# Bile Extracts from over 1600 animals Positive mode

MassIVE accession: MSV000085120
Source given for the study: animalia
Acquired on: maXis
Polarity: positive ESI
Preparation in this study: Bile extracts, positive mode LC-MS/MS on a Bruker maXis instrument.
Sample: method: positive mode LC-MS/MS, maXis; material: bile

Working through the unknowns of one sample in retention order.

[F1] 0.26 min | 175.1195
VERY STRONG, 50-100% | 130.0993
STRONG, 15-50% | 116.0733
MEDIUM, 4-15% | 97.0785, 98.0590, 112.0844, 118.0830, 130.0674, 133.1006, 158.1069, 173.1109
Ion formula C6H15N4O2+; adduct and structure open. A better scan would help confirm this. Much of the strong signal is not assigned to this ion.

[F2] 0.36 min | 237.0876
VERY STRONG, 50-100% | 146.0611 [C9H8NO+]
STRONG, 15-50% | 110.0738, 128.0516, 235.1190
MEDIUM, 4-15% | 118.0675, 136.1155, 147.0647, 174.0784
WEAK, 0-4% | 154.0779, 207.1232
Ion C11H13N2O4+, likely [M+H]+ of C11H12N2O4; structure open. A better scan would help confirm this.
Ranked candidates for C11H12N2O4 [M+H]+: 3-(3-hydroxy-2-oxo-2,3-dihydro-1H-indol-3-yl)-alanine, NC(CC1(O)C(=O)Nc2ccccc21)C(=O)O (23%) | O=C(O)C1CC2c3ccccc3N(O)C2(O)N1 (8%) | 2-amino-3-(3,4-dihydroxyindol-3-yl)propanoic acid, NC(CC1(O)C=Nc2cccc(O)c21)C(=O)O (3%) | not listed (66%)

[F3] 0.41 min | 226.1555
VERY STRONG, 50-100% | 209.1298 [C11H17N2O2+]
STRONG, 15-50% | 125.0708 [C6H9N2O+], 154.0774
MEDIUM, 4-15% | 98.0644, 142.0886, 153.0489, 178.0774, 181.1306, 210.1326
WEAK, 0-4% | 153.0657
Ion C11H20N3O2+, likely [M+H]+ of C11H19N3O2; structure open. A better scan would help confirm this.

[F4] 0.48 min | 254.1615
VERY STRONG, 50-100% | 195.1137 [C10H15N2O2+]
STRONG, 15-50% | 125.0731, 167.1200
MEDIUM, 4-15% | 98.0606 [C5H8NO+], 194.1285 [C10H16N3O+], 196.1171, 254.1613 [C11H20N5O2+ (precursor)]
WEAK, 0-4% | 137.0469
Tentatively Verpacamide A, NC(N)=NCCCC1NC(=O)C2CCCN2C1=O or a related isomer (C11H19N5O2, [M+H]+). Class: Carboxylic acids and derivatives.
Ranked candidates for C11H19N5O2 [M+H]+: Verpacamide A, NC(N)=NCCCC1NC(=O)C2CCCN2C1=O (58%) | not listed (42%)

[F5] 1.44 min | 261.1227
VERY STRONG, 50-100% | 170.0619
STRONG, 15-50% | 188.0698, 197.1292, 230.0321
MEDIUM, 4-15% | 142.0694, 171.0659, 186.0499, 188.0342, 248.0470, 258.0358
Best ion formula, uncertain: C14H17N2O3+.

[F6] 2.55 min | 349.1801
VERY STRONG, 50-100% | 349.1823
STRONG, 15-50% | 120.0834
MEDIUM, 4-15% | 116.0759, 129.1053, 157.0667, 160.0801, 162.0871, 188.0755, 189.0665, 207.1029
Best ion formula, uncertain: C14H30NaO8+. Another ion of the same compound would help confirm this.

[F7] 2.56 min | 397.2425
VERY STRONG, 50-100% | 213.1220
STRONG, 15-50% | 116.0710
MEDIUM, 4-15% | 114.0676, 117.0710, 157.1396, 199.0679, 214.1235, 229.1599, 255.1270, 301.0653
Low-mass fragments fit 117.0710 C9H9+, 116.0710 C5H10NO2+. No confident formula. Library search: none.

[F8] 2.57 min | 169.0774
VERY STRONG, 50-100% | 169.0777 [C11H9N2+ (precursor)]
MEDIUM, 4-15% | 115.0548 [C9H7+], 140.0271, 142.0646 [C10H8N+], 167.0593
Ion C11H9N2+, likely [M+H]+ of C11H8N2; structure open.
Ranked candidates for C11H8N2 [M+H]+: Norharman, c1ccc2c(c1)[nH]c1cnccc12 (14%) | Carboline, c1ccc2c(c1)[nH]c1ncccc12 (10%) | 5-Carboline, c1ccc2c(c1)[nH]c1ccncc12 (3%) | not listed (73%)

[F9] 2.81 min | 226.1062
VERY STRONG, 50-100% | 199.0861 [C9H13NO4+•]
STRONG, 15-50% | 181.0764
MEDIUM, 4-15% | 110.0733, 154.0694, 170.0654, 179.1211, 182.0694, 183.0790, 200.0925
WEAK, 0-4% | 101.9608
Best ion formula, uncertain: C11H16NO4+. Another ion of the same compound would help confirm this.

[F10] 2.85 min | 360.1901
VERY STRONG, 50-100% | 120.0831, 213.1228 [C10H17N2O3+]
STRONG, 15-50% | 116.0752, 217.1332 [C13H17N2O+]
MEDIUM, 4-15% | 170.0650, 214.1306, 215.1161, 215.1401 [C10H19N2O3+], 225.1025 [C14H13N2O+], 242.1295 [C14H16N3O+]
Ion C19H26N3O4+, likely [M+H]+ of C19H25N3O4; structure open.
Ranked candidates for C19H25N3O4 [M+H]+: Phe-Pro-Pro, NC(Cc1ccccc1)C(=O)N1CCCC1C(=O)N1CCCC1C(=O)O (40%) | Pro-Phe-Pro, O=C(NC(Cc1ccccc1)C(=O)N1CCCC1C(=O)O)C1CCCN1 (3%) | not listed (57%)

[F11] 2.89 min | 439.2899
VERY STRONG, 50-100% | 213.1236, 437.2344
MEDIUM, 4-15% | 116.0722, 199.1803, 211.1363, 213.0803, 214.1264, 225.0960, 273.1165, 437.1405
Best ion formula, uncertain: C22H39N4O5+. Much of the strong signal is not assigned to this ion.

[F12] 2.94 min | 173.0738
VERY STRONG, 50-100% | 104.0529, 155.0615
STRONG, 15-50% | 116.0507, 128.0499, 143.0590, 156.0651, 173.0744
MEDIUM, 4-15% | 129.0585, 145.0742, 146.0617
Low-mass fragments fit 116.0507 C8H6N+. No confident formula. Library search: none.

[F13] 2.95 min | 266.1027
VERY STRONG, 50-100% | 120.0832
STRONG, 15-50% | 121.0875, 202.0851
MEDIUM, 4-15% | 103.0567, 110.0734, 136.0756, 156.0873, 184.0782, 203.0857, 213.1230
Best ion formula, uncertain: C13H16NO5+. A better scan would help confirm this. Much of the strong signal is not assigned to this ion.

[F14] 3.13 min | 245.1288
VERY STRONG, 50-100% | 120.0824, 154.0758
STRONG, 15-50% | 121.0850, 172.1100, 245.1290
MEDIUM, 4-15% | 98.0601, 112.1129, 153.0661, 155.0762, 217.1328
Ion formula C14H17N2O2+; adduct and structure open. A better scan would help confirm this. Much of the strong signal is not assigned to this ion.

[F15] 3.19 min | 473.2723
VERY STRONG, 50-100% | 213.1239 [C10H17N2O3+]
STRONG, 15-50% | 120.0841
MEDIUM, 4-15% | 116.0719 [C5H10NO2+], 213.0715 [C17H9+], 214.1212, 233.1560 [C15H21O2+], 263.1374 [C9H19N4O5+]
WEAK, 0-4% | 261.1360, 282.1271, 354.1109
Ion C25H37N4O5+, likely [M+H]+ of C25H36N4O5; structure open. Class: Polypeptides. A better scan would help confirm this.
Ranked candidates for C25H36N4O5 [M+H]+: Ile-Phe-Pro-Pro, CCC(C)C(N)C(=O)NC(Cc1ccccc1)C(=O)N1CCCC1C(=O)N1CCCC1C(=O)O (10%) | CCC(C)C(NC(=O)C(N)Cc1ccccc1)C(=O)N1CCCC1C(=O)N1CCCC1C(=O)O (in silico) (10%) | CC(C)CC(NC(=O)C(N)Cc1ccccc1)C(=O)N1CCCC1C(=O)N1CCCC1C(=O)O (in silico) (9%) | not listed (71%)
